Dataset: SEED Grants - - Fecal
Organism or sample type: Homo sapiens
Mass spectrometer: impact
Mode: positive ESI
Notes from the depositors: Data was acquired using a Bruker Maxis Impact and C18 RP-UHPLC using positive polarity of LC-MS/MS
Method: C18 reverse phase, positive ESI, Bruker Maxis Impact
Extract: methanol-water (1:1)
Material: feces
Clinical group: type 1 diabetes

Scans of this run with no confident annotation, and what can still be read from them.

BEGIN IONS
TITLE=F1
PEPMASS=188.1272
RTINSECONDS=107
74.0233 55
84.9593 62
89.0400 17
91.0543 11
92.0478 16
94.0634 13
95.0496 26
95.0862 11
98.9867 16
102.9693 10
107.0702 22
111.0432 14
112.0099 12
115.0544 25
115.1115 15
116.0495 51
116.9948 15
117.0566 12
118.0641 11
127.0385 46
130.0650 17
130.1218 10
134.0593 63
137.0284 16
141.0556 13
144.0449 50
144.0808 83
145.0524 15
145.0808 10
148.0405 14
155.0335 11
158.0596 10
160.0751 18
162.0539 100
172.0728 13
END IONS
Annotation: Small ions: 95.0862 C7H11+, 74.0233 C2H4NO2+.

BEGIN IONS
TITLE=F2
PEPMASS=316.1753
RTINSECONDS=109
105.0330 37 C7H5O+
106.0364 4
107.0488 19 C7H7O+
140.0152 5
149.0594 100 C9H9O2+ (C6H17NO4 lost)
150.0760 70 C5H12NO4+ (C10H14O2 lost)
151.0784 6
163.0982 16
173.1277 5
192.1229 30 C8H18NO4+ (C7H8O2 lost)
193.1268 4
210.1336 28 C8H20NO5+ (C7H6O lost)
217.0354 4
269.1373 4 C14H21O5+ (CH5NO lost)
316.1752 27 C15H26NO6+ precursor
END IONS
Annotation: The ion is C15H26NO6+. Class: Fatty Acyls. A better scan would help confirm this.

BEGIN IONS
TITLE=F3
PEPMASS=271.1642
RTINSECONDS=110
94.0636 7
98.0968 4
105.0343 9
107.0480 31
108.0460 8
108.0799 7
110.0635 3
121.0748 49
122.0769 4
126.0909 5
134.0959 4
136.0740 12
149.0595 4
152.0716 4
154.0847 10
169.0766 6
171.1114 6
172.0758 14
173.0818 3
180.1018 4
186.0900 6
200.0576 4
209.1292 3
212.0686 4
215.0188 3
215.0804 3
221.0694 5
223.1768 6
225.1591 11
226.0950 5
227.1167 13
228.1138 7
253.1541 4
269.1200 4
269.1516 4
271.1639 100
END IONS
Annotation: Precursor loses CH2O2 to 225.1591. Candidate ion formulas, none certain: C13H23N2O4+ (score 0.82, explains 88%). If right, neutral C13H22N2O4, [M+H]+. Assuming C13H23N2O4+: fragments: 253.1541 C13H21N2O3+, 225.1591 C12H21N2O2+, 209.1292 C11H17N2O2+, 186.0900 C12H12NO+, 180.1018 C10H14NO2+, 172.0758 C11H10NO+, 171.1114 C8H15N2O2+, 169.0766 C11H9N2+, 154.0847 C8H12NO2+, 152.0716 C8H10NO2+, 149.0595 C9H9O2+, 136.0740 C8H10NO+, 134.0959 C9H12N+, 126.0909 C7H12NO+, 121.0748 C7H9N2+, 108.0799 C7H10N+, 108.0460 C6H6NO+, 107.0480 C7H7O+, 105.0343 C7H5O+, 98.0968 C6H12N+, 94.0636 C6H8N+.

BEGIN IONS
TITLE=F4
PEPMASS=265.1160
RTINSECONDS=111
84.0441 25 C4H6NO+ (C9H11NO3 lost)
91.0542 40 C7H7+ (C6H10N2O4 lost)
98.9754 14
105.0358 9
105.0690 9 C8H9+ (C5H8N2O4 lost)
110.0693 9
116.9911 9
119.0821 11 C4H11N2O2+ (C9H6O2 lost)
120.0800 23 C8H10N+ (C5H7NO4 lost)
130.0487 100 C5H8NO3+ (C8H9NO lost)
136.0753 18 C8H10NO+ (C5H7NO3 lost)
144.9894 10
145.0748 9 C9H9N2+ (C4H8O4 lost)
146.0701 9
147.0764 12 C5H11N2O3+ (C8H6O lost)
149.1056 10 C9H13N2+ (C4H4O4 lost)
153.1034 8 C8H13N2O+ (C5H4O3 lost)
163.1189 9
164.0711 9 C9H10NO2+ (C4H7NO2 lost)
178.0870 8 C10H12NO2+ (C3H5NO2 lost)
199.0293 10
200.9447 9
205.0688 9
215.0206 17
217.0391 11
221.1268 9 C12H17N2O2+ (CO2 lost)
228.0505 8
234.9514 15
244.9331 11
245.0702 9
245.1289 19
246.1217 8
248.1272 10
249.1401 10
252.9606 11
263.1309 12
END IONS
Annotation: [M+H]+ of C13H16N2O4; a weak lead is Phenylacetylglutamine, NC(=O)CCC(NC(=O)Cc1ccccc1)C(=O)O or something close to it. Class: Carboxylic acids and derivatives.
Ranked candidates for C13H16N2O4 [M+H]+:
Phenylacetylglutamine, NC(=O)CCC(NC(=O)Cc1ccccc1)C(=O)O (36%)
not listed (64%)

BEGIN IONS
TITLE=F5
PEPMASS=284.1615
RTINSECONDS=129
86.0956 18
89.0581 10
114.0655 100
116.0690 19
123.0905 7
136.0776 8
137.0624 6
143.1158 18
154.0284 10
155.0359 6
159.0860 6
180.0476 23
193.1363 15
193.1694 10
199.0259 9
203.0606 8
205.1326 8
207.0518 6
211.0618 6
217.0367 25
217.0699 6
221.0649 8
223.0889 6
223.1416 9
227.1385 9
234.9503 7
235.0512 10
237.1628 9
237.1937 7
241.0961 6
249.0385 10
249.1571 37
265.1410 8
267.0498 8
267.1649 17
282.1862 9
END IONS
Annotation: Small ions: 116.0690 C5H10NO2+, 89.0581 C4H9O2+, 86.0956 C5H12N+. Often a marker: 86.0956 (leucine or isoleucine immonium); isomers are possible.

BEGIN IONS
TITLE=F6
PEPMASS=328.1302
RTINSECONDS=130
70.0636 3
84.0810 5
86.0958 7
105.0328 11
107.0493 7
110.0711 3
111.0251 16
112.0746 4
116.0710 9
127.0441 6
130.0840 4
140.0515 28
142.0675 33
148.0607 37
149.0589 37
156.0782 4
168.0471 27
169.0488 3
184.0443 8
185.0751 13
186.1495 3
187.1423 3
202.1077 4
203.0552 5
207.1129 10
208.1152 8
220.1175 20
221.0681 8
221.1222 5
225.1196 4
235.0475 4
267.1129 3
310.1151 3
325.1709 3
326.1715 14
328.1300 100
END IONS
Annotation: Small ions: 116.0710 C5H10NO2+, 86.0958 C5H12N+, 84.0810 C5H10N+, 70.0636 C4H8N+. Often a marker: 86.0958 (leucine or isoleucine immonium); isomers are possible.

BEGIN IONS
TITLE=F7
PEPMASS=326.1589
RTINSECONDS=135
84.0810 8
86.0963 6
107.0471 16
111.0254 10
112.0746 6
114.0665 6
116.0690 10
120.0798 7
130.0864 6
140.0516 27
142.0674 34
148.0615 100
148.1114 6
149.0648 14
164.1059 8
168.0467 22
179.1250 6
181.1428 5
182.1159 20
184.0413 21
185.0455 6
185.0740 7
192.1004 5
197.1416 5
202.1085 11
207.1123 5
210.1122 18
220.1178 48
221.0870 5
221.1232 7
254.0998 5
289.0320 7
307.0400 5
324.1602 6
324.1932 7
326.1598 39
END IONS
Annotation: Small ions: 116.0690 C5H10NO2+, 86.0963 C5H12N+, 84.0810 C5H10N+.

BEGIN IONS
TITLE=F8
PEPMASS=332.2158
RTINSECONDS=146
84.0800 6 C5H10N+
105.0325 22 C7H5O+
149.0592 100 C9H9O2+ (C6H21N3O3 lost)
150.0631 9
173.1280 12 C8H17N2O2+ (C7H13NO3 lost)
END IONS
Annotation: Ion formula probably C15H30N3O5+. The call may need more than this one scan.
Ranked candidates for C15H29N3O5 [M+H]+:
Ser-Leu-Leu, CC(C)CC(NC(=O)C(CC(C)C)NC(=O)C(N)CO)C(=O)O (9%)
Ser-Ile-Leu, CCC(C)C(NC(=O)C(N)CO)C(=O)NC(CC(C)C)C(=O)O (3%)
Ser-Leu-Ile, CCC(C)C(NC(=O)C(CC(C)C)NC(=O)C(N)CO)C(=O)O (3%)
not listed (85%)

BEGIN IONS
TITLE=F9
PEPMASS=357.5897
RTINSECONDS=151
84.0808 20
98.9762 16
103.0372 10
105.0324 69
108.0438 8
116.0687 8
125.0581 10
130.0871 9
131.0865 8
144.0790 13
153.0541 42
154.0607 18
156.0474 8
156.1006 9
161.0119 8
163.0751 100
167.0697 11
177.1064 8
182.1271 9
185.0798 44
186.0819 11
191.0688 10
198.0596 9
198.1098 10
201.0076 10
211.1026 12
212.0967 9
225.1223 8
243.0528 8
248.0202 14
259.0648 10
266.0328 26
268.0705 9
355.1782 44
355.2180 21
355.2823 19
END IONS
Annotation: Small ions: 103.0372 C4H7O3+, 84.0808 C5H10N+. Often a marker: 84.0808 (lysine or pipecolate immonium); isomers are possible.

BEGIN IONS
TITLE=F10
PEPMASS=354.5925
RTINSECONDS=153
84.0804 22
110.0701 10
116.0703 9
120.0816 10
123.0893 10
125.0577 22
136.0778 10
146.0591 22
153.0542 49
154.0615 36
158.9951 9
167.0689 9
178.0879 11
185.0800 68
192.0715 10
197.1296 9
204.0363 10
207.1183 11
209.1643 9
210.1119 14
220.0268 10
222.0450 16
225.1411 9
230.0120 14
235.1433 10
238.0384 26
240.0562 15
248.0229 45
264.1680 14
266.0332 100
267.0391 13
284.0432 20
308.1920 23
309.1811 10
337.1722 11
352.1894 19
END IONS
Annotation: Small ions: 116.0703 C5H10NO2+, 84.0804 C5H10N+. Often a marker: 84.0804 (lysine or pipecolate immonium); isomers are possible.

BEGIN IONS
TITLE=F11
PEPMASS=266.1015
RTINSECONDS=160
84.0436 52 C4H6NO+ (C9H10O4 lost)
91.0536 100 C7H7+ (C6H9NO5 lost)
98.9842 6
102.0553 27 C4H8NO2+ (C9H8O3 lost)
120.0800 14 C8H10N+ (C5H6O5 lost)
121.0772 9
122.0821 8
130.0496 77 C5H8NO3+ (C8H8O2 lost)
131.0518 7
131.0850 6 C10H11+ (C3H5NO5 lost)
132.0798 5 C9H10N+ (C4H6O5 lost)
133.0985 9
135.0893 16
137.1076 18
148.0598 26 C5H10NO4+ (C8H6O lost)
149.1009 5
150.1010 12
161.1072 7
162.0904 6 C10H12NO+ (C3H4O4 lost)
173.1068 7
175.1177 6
181.0526 6
189.0451 8
195.0297 6 C9H7O5+ (C4H9N lost)
199.0604 9 C9H11O5+ (C4H5N lost)
205.1341 6
209.1267 7
215.0214 5
217.0714 13
219.1114 20
220.1478 7
221.1659 23
225.0432 8
243.0545 6
249.1572 14
251.1725 6
END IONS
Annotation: C13H16NO5+; most likely C13H15NO5 as [M+H]+. No structure assigned.
Ranked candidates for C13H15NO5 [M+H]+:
N-Phenylacetylglutamic acid, O=C(O)CCC(NC(=O)Cc1ccccc1)C(=O)O (23%)
not listed (77%)

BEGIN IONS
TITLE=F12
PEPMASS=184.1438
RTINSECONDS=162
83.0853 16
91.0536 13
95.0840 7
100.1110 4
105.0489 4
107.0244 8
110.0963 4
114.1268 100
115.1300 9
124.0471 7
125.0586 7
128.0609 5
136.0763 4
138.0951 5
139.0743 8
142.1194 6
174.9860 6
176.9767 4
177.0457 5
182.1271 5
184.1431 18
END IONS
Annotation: Small ions: 114.1268 C7H16N+, 83.0853 C6H11+. Candidate ion formulas, none certain: C9H18N3O+ (score 0.18, explains 55%).

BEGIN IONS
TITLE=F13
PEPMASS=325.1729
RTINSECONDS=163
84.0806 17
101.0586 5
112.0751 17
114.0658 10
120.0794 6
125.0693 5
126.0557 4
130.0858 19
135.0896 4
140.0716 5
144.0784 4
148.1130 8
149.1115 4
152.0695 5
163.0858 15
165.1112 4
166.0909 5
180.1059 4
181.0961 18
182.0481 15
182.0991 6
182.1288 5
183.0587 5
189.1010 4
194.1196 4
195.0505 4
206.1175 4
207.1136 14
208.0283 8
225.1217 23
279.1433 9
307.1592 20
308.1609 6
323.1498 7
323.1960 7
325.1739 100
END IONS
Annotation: Precursor loses H2O to 307.1592. Small ions: 84.0806 C5H10N+. Often a marker: 84.0806 (lysine or pipecolate immonium); isomers are possible.

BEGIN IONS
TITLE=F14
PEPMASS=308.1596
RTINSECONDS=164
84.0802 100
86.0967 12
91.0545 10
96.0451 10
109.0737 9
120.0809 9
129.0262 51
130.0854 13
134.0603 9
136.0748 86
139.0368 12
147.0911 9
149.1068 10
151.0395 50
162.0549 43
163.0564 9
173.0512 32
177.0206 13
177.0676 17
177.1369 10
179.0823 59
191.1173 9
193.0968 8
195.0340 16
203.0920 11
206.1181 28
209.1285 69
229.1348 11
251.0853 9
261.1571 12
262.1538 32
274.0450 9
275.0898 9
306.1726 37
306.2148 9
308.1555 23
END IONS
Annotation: Precursor loses CH2O2 to 262.1538. Candidate ion formulas, none certain: C15H22N3O4+ (score 0.55, explains 76%). If right, neutral C15H21N3O4, [M+H]+. Assuming C15H22N3O4+: fragment formulas: 262.1538 C14H20N3O2+, 229.1348 C14H17N2O+, 209.1285 C11H17N2O2+, 206.1181 C12H16NO2+, 193.0968 C10H13N2O2+, 191.1173 C11H15N2O+, 179.0823 C9H11N2O2+, 177.1369 C11H17N2+, 177.0676 C9H9N2O2+, 162.0549 C9H8NO2+, 151.0395 C8H7O3+, 149.1068 C9H13N2+, 147.0911 C9H11N2+, 136.0748 C8H10NO+, 134.0603 C8H8NO+, 130.0854 C6H12NO2+, 120.0809 C8H10N+, 96.0451 C5H6NO+, 91.0545 C7H7+, 86.0967 C5H12N+, 84.0802 C5H10N+.

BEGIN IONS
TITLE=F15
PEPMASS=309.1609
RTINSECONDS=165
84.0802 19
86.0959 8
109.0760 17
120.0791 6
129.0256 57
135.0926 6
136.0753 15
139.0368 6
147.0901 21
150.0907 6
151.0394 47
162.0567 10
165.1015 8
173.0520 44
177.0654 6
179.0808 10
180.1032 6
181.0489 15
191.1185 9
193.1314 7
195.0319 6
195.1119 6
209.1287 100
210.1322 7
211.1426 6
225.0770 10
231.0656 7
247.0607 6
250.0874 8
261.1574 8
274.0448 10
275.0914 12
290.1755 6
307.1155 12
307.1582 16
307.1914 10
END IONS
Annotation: Small ions: 86.0959 C5H12N+, 84.0802 C5H10N+. Often a marker: 84.0802 (lysine or pipecolate immonium); isomers are possible.

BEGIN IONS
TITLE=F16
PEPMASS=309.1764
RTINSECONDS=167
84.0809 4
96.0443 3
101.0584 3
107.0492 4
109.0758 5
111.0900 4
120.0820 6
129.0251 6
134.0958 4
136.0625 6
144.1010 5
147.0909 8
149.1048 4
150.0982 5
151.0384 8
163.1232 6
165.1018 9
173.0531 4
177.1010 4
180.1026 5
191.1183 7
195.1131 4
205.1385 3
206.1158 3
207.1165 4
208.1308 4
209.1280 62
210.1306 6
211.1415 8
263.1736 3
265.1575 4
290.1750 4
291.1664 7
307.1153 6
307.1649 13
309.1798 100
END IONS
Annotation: Precursor loses H2O to 291.1664. Small ions: 84.0809 C5H10N+.
